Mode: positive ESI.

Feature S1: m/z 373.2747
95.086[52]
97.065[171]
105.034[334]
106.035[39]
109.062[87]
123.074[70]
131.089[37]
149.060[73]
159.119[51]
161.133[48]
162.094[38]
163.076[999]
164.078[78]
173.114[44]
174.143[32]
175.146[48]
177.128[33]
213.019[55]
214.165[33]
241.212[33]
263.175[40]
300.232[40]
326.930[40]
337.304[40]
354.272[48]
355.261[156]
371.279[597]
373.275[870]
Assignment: Ion formula probably C24H37O3+. It comes off at 5.9 min.
Possible structures for C24H36O3 [M+H]+ (probability): Nabilone, CCCCCCC(C)(C)c1cc(O)c2c(c1)OC(C)(C)C1CCC(=O)CC21 (0.20); 3-[4-(tetradeca-2,3-dienoxymethyl)phenyl]propanoic acid, CCCCCCCCCCC=C=CCOCc1ccc(CCC(=O)O)cc1 (0.04); not listed (0.76)
Assigned peaks: 95.086 = C7H11+; 97.065 = C6H9O+; 105.034 = C7H5O+; 149.060 = C9H9O2+; 161.133 = C12H17+; 163.076 = C10H11O2+; 373.275 = precursor

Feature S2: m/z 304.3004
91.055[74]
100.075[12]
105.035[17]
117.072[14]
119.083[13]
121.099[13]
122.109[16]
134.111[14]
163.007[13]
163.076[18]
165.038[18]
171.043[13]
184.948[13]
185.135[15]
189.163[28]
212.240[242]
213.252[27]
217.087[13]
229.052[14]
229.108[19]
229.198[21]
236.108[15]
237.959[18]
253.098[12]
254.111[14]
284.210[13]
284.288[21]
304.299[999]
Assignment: Ion formula probably C21H38N+. It comes off at 5.7 min.

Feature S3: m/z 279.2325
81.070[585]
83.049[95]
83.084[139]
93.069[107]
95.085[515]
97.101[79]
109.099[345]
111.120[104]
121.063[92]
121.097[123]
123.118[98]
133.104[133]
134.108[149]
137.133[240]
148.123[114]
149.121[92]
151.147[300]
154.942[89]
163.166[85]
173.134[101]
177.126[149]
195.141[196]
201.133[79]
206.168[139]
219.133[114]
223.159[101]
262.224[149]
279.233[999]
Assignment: Ion formula C18H31O2+; adduct and structure open. It comes off at 5.8 min.

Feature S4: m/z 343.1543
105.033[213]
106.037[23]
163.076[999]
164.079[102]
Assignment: [M+H]+ of C20H22O5; probably Di(propylene glycol) dibenzoate, CC(COCC(C)OC(=O)c1ccccc1)OC(=O)c1ccccc1 or a near isomer. It comes off at 5.8 min.
Possible structures for C20H22O5 [M+H]+ (probability): Di(propylene glycol) dibenzoate, CC(COCC(C)OC(=O)c1ccccc1)OC(=O)c1ccccc1 (0.34); 2-(2-benzoyloxypropoxy)propyl benzoate, CC(COC(=O)c1ccccc1)OCC(C)OC(=O)c1ccccc1 (0.11); 3-(3-benzoyloxypropoxy)propyl benzoate, O=C(OCCCOCCCOC(=O)c1ccccc1)c1ccccc1 (0.10); 2-(1-benzoyloxypropan-2-yloxy)propyl benzoate, CC(COC(=O)c1ccccc1)OC(C)COC(=O)c1ccccc1 (0.09); not listed (0.36)
Assigned peaks: 105.033 = C7H5O+; 163.076 = C10H11O2+

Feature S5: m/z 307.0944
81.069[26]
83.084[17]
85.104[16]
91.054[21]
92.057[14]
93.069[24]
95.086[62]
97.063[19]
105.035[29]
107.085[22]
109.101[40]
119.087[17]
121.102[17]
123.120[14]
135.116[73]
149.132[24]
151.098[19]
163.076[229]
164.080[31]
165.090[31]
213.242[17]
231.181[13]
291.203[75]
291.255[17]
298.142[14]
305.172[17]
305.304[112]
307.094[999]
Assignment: Likely formula C17H16O4 ([M+Na]+, ion C17H16NaO4+). It comes off at 5.7 min.

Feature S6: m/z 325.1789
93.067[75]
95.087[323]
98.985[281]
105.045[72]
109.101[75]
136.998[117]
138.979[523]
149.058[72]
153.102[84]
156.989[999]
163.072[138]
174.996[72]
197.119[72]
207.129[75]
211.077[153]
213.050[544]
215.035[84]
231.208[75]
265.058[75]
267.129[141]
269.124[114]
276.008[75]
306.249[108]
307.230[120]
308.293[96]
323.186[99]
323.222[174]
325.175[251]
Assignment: Ion formula probably C14H30O6P+. A better scan would help confirm this. It comes off at 5.8 min.

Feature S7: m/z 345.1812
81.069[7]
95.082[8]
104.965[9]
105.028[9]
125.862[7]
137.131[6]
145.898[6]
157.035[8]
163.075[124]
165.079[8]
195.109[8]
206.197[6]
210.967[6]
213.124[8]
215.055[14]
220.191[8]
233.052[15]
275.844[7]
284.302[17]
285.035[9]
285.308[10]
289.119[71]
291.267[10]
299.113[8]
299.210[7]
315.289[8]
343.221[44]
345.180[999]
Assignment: Tentatively butyl 3-dibutoxyphosphorylpropanoate, CCCCOC(=O)CCP(=O)(OCCCC)OCCCC (C15H31O5P, [M+Na]+). Class: Organic phosphonic acids and derivatives. This ion alone may not settle the call. It comes off at 5.7 min.
Assigned peaks: 81.069 = C6H9+; 163.075 = C10H11O2+; 289.119 = C11H23NaO5P+ loss of C4H8; 345.180 = precursor

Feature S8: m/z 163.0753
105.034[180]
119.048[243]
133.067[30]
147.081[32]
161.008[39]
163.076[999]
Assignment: Likely formula C10H10O2 ([M+H]+, ion C10H11O2+). It comes off at 5.6 min.

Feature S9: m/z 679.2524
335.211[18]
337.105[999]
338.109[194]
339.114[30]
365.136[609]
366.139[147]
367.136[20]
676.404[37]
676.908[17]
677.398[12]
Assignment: Tentative formulas, best first: C26H44N2NaO17+ 0.09. It comes off at 5.8 min.

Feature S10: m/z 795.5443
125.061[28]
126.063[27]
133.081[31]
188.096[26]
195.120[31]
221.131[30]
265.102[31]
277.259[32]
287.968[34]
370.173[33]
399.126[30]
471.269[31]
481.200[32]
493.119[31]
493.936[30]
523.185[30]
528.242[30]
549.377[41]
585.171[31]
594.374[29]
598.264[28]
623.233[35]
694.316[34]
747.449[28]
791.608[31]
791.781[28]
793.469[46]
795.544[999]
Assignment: Ion formula C39H80NaO14+; adduct and structure open. This ion alone may not settle the call. It comes off at 5.7 min.

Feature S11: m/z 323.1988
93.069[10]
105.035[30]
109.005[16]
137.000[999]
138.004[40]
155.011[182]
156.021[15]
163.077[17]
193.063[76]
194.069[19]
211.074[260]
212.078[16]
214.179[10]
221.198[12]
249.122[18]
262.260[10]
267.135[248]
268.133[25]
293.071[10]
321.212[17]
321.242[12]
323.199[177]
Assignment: Likely butyl 3-dibutoxyphosphorylpropanoate, CCCCOC(=O)CCP(=O)(OCCCC)OCCCC (C15H31O5P, [M+H]+). Class: Organic phosphonic acids and derivatives. It comes off at 5.7 min.
Possible structures for C15H31O5P [M+H]+ (probability): butyl 3-dibutoxyphosphorylpropanoate, CCCCOC(=O)CCP(=O)(OCCCC)OCCCC (0.72); not listed (0.28)
Assigned peaks: 137.000 = C3H6O4P+; 155.011 = C3H8O5P+; 193.063 = C7H14O4P+; 267.135 = C11H24O5P+ loss of C4H8; 323.199 = precursor

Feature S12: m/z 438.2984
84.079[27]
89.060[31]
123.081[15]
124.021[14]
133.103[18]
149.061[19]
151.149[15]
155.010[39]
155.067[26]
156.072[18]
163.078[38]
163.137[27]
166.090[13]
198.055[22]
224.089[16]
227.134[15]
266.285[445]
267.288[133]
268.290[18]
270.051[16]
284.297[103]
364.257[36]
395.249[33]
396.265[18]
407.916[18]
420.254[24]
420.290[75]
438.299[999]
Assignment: Likely formula C21H44NO6P ([M+H]+, ion C21H45NO6P+). A better scan would help confirm this. It comes off at 5.9 min.
Assigned peaks: 155.010 = C3H8O5P+; 266.285 = C18H36N+; 420.290 = C21H43NO5P+ loss of H2O; 438.299 = precursor

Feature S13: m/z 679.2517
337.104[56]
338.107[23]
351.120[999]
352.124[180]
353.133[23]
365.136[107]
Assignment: Ion formula probably C38H40NaO10+. It comes off at 5.6 min.
Assigned peaks: 337.104 = C18H18NaO5+; 351.120 = C19H20NaO5+; 365.136 = C20H22NaO5+

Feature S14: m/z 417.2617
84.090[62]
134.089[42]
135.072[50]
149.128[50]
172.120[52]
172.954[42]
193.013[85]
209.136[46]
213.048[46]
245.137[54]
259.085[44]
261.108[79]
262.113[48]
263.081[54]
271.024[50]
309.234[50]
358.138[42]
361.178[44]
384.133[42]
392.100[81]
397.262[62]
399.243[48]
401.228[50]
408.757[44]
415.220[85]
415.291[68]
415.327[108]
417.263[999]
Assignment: Ion formula probably C23H38NaO5+. A better scan would help confirm this. It comes off at 5.7 min.

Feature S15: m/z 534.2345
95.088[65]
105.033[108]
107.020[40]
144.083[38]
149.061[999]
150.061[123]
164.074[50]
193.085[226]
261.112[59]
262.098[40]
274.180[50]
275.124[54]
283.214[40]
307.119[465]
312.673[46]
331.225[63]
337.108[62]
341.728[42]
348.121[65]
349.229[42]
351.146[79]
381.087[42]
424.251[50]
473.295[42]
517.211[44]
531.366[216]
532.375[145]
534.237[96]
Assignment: Ion formula C27H36NO10+; adduct and structure open. A better scan would help confirm this. It comes off at 5.7 min.

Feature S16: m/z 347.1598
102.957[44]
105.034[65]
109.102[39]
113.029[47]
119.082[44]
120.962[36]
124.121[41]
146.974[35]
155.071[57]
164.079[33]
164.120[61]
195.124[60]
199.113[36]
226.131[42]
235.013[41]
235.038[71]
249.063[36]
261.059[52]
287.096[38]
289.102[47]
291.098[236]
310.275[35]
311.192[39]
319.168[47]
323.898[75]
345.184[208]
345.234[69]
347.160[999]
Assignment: Ion formula probably C14H29NaO6P+. A better scan would help confirm this. It comes off at 5.8 min.

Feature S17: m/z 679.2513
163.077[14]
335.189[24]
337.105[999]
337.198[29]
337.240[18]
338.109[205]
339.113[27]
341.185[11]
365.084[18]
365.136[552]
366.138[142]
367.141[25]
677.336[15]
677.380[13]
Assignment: Ion formula probably C38H40NaO10+. This ion alone may not settle the call. It comes off at 5.8 min.
Assigned peaks: 337.105 = C18H18NaO5+

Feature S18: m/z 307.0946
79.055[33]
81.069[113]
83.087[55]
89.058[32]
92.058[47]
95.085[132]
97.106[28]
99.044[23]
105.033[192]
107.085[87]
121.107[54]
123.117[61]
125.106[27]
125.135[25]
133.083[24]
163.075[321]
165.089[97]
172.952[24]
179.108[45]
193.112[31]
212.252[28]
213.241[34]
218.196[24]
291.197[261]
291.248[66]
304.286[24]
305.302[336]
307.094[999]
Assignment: Ion formula probably C17H16NaO4+. A better scan would help confirm this. It comes off at 5.7 min.

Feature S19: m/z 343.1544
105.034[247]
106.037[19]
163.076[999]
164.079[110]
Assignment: [M+H]+ of C20H22O5; probably Di(propylene glycol) dibenzoate, CC(COCC(C)OC(=O)c1ccccc1)OC(=O)c1ccccc1 or a near isomer. It comes off at 5.8 min.
Possible structures for C20H22O5 [M+H]+ (probability): Di(propylene glycol) dibenzoate, CC(COCC(C)OC(=O)c1ccccc1)OC(=O)c1ccccc1 (0.34); 2-(2-benzoyloxypropoxy)propyl benzoate, CC(COC(=O)c1ccccc1)OCC(C)OC(=O)c1ccccc1 (0.11); 3-(3-benzoyloxypropoxy)propyl benzoate, O=C(OCCCOCCCOC(=O)c1ccccc1)c1ccccc1 (0.10); 2-(1-benzoyloxypropan-2-yloxy)propyl benzoate, CC(COC(=O)c1ccccc1)OC(C)COC(=O)c1ccccc1 (0.09); not listed (0.36)
Assigned peaks: 105.034 = C7H5O+; 163.076 = C10H11O2+

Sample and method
Organism or sample type: Homo sapiens
MS platform: maXis
Study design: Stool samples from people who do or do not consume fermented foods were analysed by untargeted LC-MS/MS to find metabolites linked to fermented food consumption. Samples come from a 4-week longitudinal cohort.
Sample metadata: material: feces
Dataset: Danone fermentation study
MassIVE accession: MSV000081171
